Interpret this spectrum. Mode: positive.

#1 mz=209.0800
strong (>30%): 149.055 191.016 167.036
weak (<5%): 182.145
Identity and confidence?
Ion formula C11H13O4+; adduct and structure open. A better scan would help confirm this. Some main peaks are unassigned, so the spectrum may be mixed. RT = 32.6 min

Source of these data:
Source: Homo sapiens
Mass spectrometer: LTQ Velos ETD
Method: LC-MS/MS lipidomics, positive mode
Clinical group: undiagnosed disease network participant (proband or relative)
Material: blood plasma
Study: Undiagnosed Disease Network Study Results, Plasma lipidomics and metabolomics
